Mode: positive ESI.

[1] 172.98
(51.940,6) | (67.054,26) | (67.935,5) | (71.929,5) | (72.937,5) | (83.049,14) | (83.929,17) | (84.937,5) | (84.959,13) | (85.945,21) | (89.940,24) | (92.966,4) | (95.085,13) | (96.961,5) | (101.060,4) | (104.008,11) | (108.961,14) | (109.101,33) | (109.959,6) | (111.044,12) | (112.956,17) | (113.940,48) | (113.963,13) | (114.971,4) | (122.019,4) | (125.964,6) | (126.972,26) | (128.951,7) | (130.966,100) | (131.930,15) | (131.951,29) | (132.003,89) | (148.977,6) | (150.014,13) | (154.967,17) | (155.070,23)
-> Reads as inorganic or metal-containing ion. Estimated probability 0.80. RT 5.3 min.

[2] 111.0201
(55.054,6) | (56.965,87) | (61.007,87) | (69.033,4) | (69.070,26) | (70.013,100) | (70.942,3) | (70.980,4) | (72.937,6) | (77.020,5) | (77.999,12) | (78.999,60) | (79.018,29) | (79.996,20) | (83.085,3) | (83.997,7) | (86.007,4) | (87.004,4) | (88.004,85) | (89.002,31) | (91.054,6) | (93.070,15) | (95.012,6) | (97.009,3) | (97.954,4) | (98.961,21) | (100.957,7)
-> No annotation. RT 5.7 min.

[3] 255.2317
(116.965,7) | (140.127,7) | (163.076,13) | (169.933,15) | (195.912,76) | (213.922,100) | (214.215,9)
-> Reads as inorganic or metal-containing ion. Estimated probability 0.80. RT 6.1 min.

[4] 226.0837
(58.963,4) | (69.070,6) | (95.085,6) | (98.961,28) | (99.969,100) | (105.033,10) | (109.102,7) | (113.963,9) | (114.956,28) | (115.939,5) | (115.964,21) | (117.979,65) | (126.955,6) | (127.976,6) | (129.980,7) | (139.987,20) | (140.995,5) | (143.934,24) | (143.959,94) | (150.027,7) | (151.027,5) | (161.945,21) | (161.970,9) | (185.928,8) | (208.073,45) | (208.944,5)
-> Low-mass fragments fit 69.070 C5H9+. RT 6.5 min.

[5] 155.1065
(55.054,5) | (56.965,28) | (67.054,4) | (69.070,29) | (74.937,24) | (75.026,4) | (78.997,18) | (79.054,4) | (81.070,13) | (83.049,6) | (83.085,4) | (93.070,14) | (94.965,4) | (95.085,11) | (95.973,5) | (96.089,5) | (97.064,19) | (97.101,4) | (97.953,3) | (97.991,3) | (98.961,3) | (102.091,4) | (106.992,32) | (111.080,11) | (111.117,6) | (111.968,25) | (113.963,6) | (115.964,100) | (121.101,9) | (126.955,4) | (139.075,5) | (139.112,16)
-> Low-mass fragments fit 111.117 C8H15+, 69.070 C5H9+. RT 6.7 min.

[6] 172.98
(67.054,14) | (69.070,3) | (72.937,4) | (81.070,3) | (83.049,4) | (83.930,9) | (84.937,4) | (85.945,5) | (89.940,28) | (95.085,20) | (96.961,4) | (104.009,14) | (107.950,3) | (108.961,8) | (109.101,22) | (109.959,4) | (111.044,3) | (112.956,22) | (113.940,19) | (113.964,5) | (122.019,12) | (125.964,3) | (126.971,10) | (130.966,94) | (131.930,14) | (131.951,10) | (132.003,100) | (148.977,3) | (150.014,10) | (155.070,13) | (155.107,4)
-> Reads as inorganic or metal-containing ion. Estimated probability 0.80. RT 7.1 min.

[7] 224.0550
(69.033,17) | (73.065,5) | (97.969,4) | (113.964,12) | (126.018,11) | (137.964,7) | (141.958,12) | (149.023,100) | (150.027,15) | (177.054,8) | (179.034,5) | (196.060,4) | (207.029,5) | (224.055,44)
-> Unassigned. RT 7.3 min.

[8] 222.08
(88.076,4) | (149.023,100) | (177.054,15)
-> Reads as metal adduct ion. Estimated probability 0.58. RT 7.5 min.

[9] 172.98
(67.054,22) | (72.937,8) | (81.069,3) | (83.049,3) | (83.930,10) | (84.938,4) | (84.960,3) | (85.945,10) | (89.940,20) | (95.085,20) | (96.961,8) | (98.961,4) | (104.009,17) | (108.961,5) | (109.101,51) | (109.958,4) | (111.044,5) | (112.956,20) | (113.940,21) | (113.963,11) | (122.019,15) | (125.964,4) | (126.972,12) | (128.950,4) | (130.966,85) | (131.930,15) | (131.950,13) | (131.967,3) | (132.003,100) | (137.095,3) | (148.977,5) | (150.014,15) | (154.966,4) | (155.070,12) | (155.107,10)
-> Reads as inorganic or metal-containing ion. Estimated probability 0.80. RT 7.7 min.

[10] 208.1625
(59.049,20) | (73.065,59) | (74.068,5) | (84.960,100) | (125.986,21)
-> The ion is C10H23O4+. What was isolated is the M+1 isotope of that ion. RT 7.8 min.

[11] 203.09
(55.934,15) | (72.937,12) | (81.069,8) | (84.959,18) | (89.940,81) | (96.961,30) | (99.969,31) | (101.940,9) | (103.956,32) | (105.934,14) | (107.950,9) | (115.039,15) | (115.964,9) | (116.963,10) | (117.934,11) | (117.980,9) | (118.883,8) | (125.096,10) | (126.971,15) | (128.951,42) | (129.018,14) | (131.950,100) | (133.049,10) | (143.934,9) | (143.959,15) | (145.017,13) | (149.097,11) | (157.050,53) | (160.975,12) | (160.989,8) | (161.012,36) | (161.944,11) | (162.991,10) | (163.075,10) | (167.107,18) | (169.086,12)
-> Reads as inorganic or metal-containing ion. Estimated probability 0.80. RT 8.4 min.

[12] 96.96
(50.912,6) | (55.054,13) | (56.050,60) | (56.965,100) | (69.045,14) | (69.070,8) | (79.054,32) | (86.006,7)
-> Unknown. RT 8.5 min.

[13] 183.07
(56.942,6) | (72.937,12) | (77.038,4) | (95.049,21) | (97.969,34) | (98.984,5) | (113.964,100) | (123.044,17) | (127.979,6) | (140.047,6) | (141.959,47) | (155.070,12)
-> Probably not a sample metabolite as such: iron adduct ion, FeC8H17N+. Estimated probability 0.60. RT 8.5 min.

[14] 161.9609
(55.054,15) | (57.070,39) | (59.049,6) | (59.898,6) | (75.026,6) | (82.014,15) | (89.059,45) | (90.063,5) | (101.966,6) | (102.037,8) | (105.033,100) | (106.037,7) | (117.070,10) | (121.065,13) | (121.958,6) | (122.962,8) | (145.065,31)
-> Not annotated. RT 8.7 min.

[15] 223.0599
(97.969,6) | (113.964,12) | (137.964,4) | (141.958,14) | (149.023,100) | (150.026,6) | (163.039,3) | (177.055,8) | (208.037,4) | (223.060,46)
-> Unknown. RT 8.9 min.

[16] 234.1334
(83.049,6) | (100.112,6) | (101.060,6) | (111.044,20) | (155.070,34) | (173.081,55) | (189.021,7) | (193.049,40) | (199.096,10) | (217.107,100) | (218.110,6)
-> Low-mass fragments fit 100.112 C6H14N+. RT 9.0 min.

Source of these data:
The study covers: Bacteria, Fungi
Mass spectrometer: Q Exactive Plus
Sample metadata: method: reverse phase LC-MS/MS, Q Exactive Plus; material: surface swab extract (ethanol) of wetted wood coupon; extract: ethanol swab extract
Data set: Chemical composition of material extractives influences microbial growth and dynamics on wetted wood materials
Tags: metabolomics, built environment, wood
